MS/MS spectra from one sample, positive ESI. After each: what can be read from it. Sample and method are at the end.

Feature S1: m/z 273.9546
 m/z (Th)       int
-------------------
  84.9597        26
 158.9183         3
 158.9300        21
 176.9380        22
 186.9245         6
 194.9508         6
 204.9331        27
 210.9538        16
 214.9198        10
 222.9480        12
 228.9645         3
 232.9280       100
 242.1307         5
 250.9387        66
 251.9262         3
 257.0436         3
Reads as inorganic or metal-containing ion. Elutes at 1.0 min.

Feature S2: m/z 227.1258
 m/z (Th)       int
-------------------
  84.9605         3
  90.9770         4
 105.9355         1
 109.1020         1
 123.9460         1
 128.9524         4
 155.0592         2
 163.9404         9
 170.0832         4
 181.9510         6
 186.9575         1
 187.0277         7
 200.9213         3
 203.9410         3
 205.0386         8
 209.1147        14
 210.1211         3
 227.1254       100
C10H20NaO4+; most likely C10H20O4 as [M+Na]+. No structure assigned. Elutes at 1.0 min.

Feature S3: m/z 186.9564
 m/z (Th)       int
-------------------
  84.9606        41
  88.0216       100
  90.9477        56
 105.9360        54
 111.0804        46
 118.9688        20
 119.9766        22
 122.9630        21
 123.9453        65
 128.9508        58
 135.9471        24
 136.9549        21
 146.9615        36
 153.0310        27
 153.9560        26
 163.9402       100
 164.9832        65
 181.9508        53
Reads as inorganic or metal-containing ion. Elutes at 1.0 min.

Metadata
Species: Zea mays with Bacillus subtilis
Mass spectrometer: Q-Exactive
Preparation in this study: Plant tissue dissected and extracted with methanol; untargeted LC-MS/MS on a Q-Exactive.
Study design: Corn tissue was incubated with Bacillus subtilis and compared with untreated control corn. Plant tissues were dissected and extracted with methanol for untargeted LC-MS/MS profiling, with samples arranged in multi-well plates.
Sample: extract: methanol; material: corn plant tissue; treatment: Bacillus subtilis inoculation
Project: Corn-Bacillus Interaction V
